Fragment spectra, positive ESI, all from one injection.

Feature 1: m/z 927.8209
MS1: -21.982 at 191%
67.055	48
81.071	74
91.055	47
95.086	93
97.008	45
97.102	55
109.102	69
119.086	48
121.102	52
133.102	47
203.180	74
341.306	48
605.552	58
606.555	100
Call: The ion is C59H108NO6+. Class: Glycerolipids. What was isolated is the M+1 isotope of that ion. RT = 21.2 min CE 27.5.

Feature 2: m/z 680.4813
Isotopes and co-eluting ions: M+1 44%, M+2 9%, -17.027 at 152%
97.006	7	CH6O3P+
97.008	17
226.952	8
252.313	7
269.127	7
309.244	7
439.204	24	C26H32O4P+
493.704	7
495.267	100	C30H40O4P+
532.624	7
537.667	7
551.330	96	C34H48O4P+
555.324	12
607.393	56	C38H56O4P+
Call: Tentatively Tris(2,4-di-tert-butylphenyl)phosphate, CC(C)(C)c1ccc(OP(=O)(Oc2ccc(C(C)(C)C)cc2C(C)(C)C)Oc2ccc(C(C)(C)C)cc2C(C)(C)C)c(C(C)(C)C)c1 (C42H63O4P, [M+NH4]+). Class: Organic phosphoric acids and derivatives. RT = 16.3 min CE 27.5.
Possible structures for C42H63O4P [M+NH4]+ (probability): Tris(2,4-di-tert-butylphenyl)phosphate, CC(C)(C)c1ccc(OP(=O)(Oc2ccc(C(C)(C)C)cc2C(C)(C)C)Oc2ccc(C(C)(C)C)cc2C(C)(C)C)c(C(C)(C)C)c1: 0.62; none of these: 0.38

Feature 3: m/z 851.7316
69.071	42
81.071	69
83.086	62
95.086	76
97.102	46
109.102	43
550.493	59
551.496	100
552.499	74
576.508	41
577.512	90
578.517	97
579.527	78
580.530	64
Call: By mass alone: 109.102 C8H13+, 97.102 C7H13+, 95.086 C7H11+, 83.086 C6H11+, 81.071 C6H9+, 69.071 C5H9+. No formula scored well. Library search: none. The spectrum may be mixed. RT = 20.4 min CE 27.5.

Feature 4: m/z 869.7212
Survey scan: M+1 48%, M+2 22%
88.113	3
95.086	2	C7H11+
97.008	3
121.102	2	C9H13+
295.225	9	C16H32NaO3+
311.260	4	C19H35O3+
321.241	4	C18H34NaO3+
547.470	3
575.505	4
587.466	15	C35H64NaO5+
597.485	5
613.483	4	C37H66NaO5+
615.497	17	C37H68NaO5+
869.721	100	C53H98NaO7+ precursor
Call: Best ion formula, uncertain: C53H98NaO7+. RT = 15.7 min CE 27.5.

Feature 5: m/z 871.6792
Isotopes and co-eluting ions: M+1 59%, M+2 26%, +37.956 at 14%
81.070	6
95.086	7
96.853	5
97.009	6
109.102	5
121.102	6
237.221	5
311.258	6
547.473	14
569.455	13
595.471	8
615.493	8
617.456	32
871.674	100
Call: By mass alone: 121.102 C9H13+, 109.102 C8H13+, 95.086 C7H11+, 81.070 C6H9+. No formula scored well. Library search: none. RT = 17.2 min CE 27.5.

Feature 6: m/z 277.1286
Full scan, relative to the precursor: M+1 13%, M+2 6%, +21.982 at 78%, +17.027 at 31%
80.949	11
82.946	10
97.006	6
129.019	5	C5H5O4+
133.050	8	C5H9O4+
157.050	100	C7H9O4+
217.107	9	C10H17O5+
Call: [M+H]+ of C12H20O7, probably Triethyl citrate, CCOC(=O)CC(O)(CC(=O)OCC)C(=O)OCC. Class: Carboxylic acids and derivatives. RT = 16.1 min CE 27.5.
Possible structures for C12H20O7 [M+H]+ (probability): Triethyl citrate, CCOC(=O)CC(O)(CC(=O)OCC)C(=O)OCC: 0.88; none of these: 0.12

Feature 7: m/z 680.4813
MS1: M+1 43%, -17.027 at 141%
57.071	7	C4H9+
90.977	12
97.005	13	CH6O3P+
97.009	21
158.964	10
439.204	14
495.267	100	C30H40O4P+
511.260	8
551.330	70	C34H48O4P+
555.324	13
607.392	42	C38H56O4P+
611.387	7
663.454	9	C42H64O4P+
677.208	7
Call: Best ion formula, uncertain: C42H67NO4P+. Class: Organic phosphoric acids and derivatives. RT = 16.7 min CE 27.5.

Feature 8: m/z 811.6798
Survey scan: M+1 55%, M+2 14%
81.071	7	C6H9+
95.086	5	C7H11+
97.009	10
109.102	5	C8H13+
121.102	5	C9H13+
135.117	4	C10H15+
521.459	5	C33H61O4+
535.474	22
543.441	4	C33H60NaO4+
547.473	8
557.455	23	C34H62NaO4+
561.490	5
569.455	11	C35H62NaO4+
811.680	100	C50H92NaO6+ precursor
Call: Ion C50H92NaO6+, likely [M+Na]+ of C50H92O6; structure open. Class: Glycerolipids. RT = 18.7 min CE 27.5.

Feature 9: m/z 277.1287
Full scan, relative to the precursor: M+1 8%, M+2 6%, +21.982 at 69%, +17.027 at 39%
66.071	9
80.949	12
82.946	13
90.977	5
97.008	4
129.019	4	C5H5O4+
133.050	9	C5H9O4+
157.050	100	C7H9O4+
217.107	8	C10H17O5+
Call: [M+H]+ of C12H20O7, probably Triethyl citrate, CCOC(=O)CC(O)(CC(=O)OCC)C(=O)OCC. Class: Carboxylic acids and derivatives. RT = 17.8 min CE 27.5.
Possible structures for C12H20O7 [M+H]+ (probability): Triethyl citrate, CCOC(=O)CC(O)(CC(=O)OCC)C(=O)OCC: 0.86; none of these: 0.14

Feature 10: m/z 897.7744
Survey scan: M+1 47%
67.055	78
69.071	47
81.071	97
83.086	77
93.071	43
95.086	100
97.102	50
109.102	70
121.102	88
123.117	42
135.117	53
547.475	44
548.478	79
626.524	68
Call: Best ion formula, uncertain: C57H102NO6+. RT = 18.7 min CE 27.5.

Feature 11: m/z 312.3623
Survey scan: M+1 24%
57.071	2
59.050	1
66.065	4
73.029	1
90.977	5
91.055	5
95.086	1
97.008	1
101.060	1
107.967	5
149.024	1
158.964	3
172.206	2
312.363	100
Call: By mass alone: 172.206 C11H26N+, 101.060 C5H9O2+, 95.086 C7H11+, 91.055 C7H7+, 73.029 C3H5O2+. No formula scored well. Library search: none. RT = 20.6 min CE 27.5.

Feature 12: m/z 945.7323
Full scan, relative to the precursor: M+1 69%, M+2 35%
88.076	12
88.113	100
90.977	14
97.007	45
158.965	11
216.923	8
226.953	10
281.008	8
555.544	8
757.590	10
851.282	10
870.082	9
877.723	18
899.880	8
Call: Best ion formula, uncertain: C59H102KO6+. This ion alone may not settle the call. Some main peaks are unassigned, so the spectrum may be mixed. RT = 20.0 min CE 27.5.

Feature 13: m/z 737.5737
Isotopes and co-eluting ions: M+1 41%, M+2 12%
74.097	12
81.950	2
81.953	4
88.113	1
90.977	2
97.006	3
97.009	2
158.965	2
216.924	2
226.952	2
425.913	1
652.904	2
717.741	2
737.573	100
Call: By mass alone: 88.113 C5H14N+, 74.097 C4H12N+. No formula scored well. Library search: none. RT = 16.8 min CE 27.5.

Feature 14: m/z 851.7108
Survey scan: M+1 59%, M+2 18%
69.070	4	C5H9+
81.070	5	C6H9+
83.086	4	C6H11+
95.086	6	C7H11+
97.102	5	C7H13+
109.102	4	C8H13+
121.102	4	C9H13+
135.117	4	C10H15+
237.222	4	C16H29O+
547.473	14
569.455	18	C35H62NaO4+
575.505	21
597.487	27	C37H66NaO4+
851.712	100	C53H96NaO6+ precursor
Call: Ion C53H96NaO6+, likely [M+Na]+ of C53H96O6; structure open. Class: Glycerolipids. RT = 19.1 min CE 27.5.

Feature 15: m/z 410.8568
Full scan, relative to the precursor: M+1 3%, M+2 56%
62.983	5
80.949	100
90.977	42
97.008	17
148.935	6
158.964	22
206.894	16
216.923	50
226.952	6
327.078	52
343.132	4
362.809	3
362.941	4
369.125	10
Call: Probably not a sample metabolite as such: salt cluster ion, C4H4O8Cl2Na7+. RT = 16.5 min CE 27.5.

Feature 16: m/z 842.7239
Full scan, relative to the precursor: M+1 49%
67.055	26	C5H7+
69.071	25	C5H9+
71.086	19	C5H11+
81.071	46	C6H9+
83.086	28	C6H11+
93.071	19	C7H9+
95.086	50	C7H11+
97.102	23	C7H13+
109.102	31	C8H13+
121.102	36	C9H13+
203.180	28	C15H23+
311.259	20	C19H35O3+
313.274	20	C19H37O3+
521.458	100	C33H61O4+
Call: Ion C53H96NO6+, likely [M+NH4]+ of C53H92O6; structure open. Class: Glycerolipids. A better scan would help confirm this. RT = 18.1 min CE 27.5.

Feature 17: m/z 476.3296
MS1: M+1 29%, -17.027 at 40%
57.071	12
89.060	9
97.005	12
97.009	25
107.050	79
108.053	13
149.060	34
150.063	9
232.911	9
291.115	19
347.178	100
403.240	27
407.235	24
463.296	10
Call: By mass alone: 107.050 C7H7O+, 89.060 C4H9O2+. Candidate ion formulas, none certain: C28H47NO3P+ 0.27. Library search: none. RT = 15.9 min CE 27.5.

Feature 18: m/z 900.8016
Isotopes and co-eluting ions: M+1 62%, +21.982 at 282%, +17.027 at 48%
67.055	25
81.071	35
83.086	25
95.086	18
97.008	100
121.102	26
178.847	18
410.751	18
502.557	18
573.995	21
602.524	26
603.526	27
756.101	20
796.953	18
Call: Best ion formula, uncertain: C57H106NO6+. Some main peaks are unassigned, so the spectrum may be mixed. RT = 19.3 min CE 27.5.

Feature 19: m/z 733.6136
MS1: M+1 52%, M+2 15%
57.071	100	C4H9+
253.123	22	C17H17O2+
257.081	13	C15H13O4+
295.133	14	C19H19O3+
309.185	59	C21H25O2+
313.144	21	C19H21O4+
365.248	78	C25H33O2+
369.206	28	C23H29O4+
421.311	18	C29H41O2+
435.326	14	C30H43O2+
481.332	22	C31H45O4+
621.488	22
677.551	29
733.614	19	C49H81O4+ precursor
Call: Best ion formula, uncertain: C49H81O4+. This ion alone may not settle the call. RT = 15.7 min CE 27.5.

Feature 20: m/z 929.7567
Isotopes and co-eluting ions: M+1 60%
81.071	4	C6H9+
83.086	4	C6H11+
91.055	3	C7H7+
95.086	4	C7H11+
97.007	4
109.102	3	C8H13+
121.102	3	C9H13+
575.503	8	C35H68NaO4+
597.487	11	C37H66NaO4+
625.519	8	C39H70NaO4+
647.501	16
653.554	4	C43H73O4+
675.534	9	C43H72NaO4+
929.757	100	C59H102NaO6+ precursor
Call: The ion is C59H102NaO6+. Class: Glycerolipids. A better scan would help confirm this. RT = 19.7 min CE 27.5.

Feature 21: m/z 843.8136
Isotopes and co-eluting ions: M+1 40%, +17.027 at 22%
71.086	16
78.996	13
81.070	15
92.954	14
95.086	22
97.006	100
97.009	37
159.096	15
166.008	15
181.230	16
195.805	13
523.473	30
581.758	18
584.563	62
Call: By mass alone: 95.086 C7H11+, 81.070 C6H9+, 71.086 C5H11+. No formula scored well. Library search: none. RT = 20.5 min CE 27.5.

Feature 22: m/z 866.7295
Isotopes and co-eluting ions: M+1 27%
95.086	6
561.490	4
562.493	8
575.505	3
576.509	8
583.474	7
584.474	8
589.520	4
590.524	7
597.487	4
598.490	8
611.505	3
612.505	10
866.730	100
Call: Best ion formula, uncertain: C54H98NaO6+. Class: Glycerolipids. What was isolated is the M+1 isotope of that ion. RT = 19.6 min CE 27.5.

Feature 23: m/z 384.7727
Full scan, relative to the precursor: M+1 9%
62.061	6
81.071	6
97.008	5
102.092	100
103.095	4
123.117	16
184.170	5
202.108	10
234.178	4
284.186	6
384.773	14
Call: By mass alone: 123.117 C9H15+, 102.092 C5H12NO+, 81.071 C6H9+, 62.061 C2H8NO+. No formula scored well. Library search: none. RT = 15.9 min CE 27.5.

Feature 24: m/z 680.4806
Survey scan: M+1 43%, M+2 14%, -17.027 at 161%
57.071	5	C4H9+
88.113	6
97.007	43
228.821	7
302.044	5
359.329	5
439.205	12	C26H32O4P+
495.267	100	C30H40O4P+
518.519	5
551.330	79	C34H48O4P+
555.324	9
607.391	26
611.387	5
663.452	7
Call: Best ion formula, uncertain: C42H67NO4P+. Class: Organic phosphoric acids and derivatives. RT = 18.1 min CE 27.5.

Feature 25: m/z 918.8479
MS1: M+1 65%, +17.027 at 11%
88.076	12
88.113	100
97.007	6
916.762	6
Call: By mass alone: 88.113 C5H14N+, 88.076 C4H10NO+. No formula scored well. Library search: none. RT = 20.3 min CE 27.5.

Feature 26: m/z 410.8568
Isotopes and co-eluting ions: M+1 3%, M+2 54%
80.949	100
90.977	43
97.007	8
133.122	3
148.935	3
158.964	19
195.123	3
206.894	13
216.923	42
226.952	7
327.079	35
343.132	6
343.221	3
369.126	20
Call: Probably not a sample metabolite as such: salt cluster ion, C4H4O8Cl2Na7+. RT = 16.8 min CE 27.5.

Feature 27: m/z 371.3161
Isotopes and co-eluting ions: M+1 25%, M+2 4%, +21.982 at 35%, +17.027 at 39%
57.071	22	C4H9+ from *CCCC
65.933	34
71.086	34	C5H11+
91.058	20
97.006	11
101.060	38	C5H9O2+
111.045	35	C6H7O2+
129.055	100	C6H9O3+
147.065	92	C6H11O4+
171.102	29	C9H15O3+
189.112	8	C9H17O4+
268.265	8
285.010	16
329.085	8
Call: [M+H]+ of C22H42O4, probably Di(2-ethylhexyl) adipate, CCCCC(CC)COC(=O)CCCCC(=O)OCC(CC)CCCC. Class: Fatty Acyls. RT = 20.8 min CE 27.5.
Possible structures for C22H42O4 [M+H]+ (probability): Di(2-ethylhexyl) adipate, CCCCC(CC)COC(=O)CCCCC(=O)OCC(CC)CCCC: 0.85; none of these: 0.15

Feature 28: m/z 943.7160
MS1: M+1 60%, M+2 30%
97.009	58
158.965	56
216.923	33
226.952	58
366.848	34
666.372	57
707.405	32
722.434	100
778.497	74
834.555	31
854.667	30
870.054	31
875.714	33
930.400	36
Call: The ion is C59H100KO6+. This ion alone may not settle the call. Some main peaks are unassigned, so the spectrum may be mixed. RT = 18.9 min CE 27.5.

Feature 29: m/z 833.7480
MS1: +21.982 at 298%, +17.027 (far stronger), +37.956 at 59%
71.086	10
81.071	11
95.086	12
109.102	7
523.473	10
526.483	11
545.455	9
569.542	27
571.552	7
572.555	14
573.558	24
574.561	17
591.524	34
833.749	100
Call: By mass alone: 109.102 C8H13+, 95.086 C7H11+, 81.071 C6H9+, 71.086 C5H11+. No formula scored well. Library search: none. RT = 20.4 min CE 27.5.

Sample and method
Sample origin: Homo sapiens
Mass spectrometer: Thermo Q Exactive Orbitrap
Run details: strain: TERT-hWA; material: Adipocyte spheroids; method: hexane phase; reversed phase C18; positive mode; extract: hexane phase; time: day 6; treatment: adipogenic differentiation cocktail
Project: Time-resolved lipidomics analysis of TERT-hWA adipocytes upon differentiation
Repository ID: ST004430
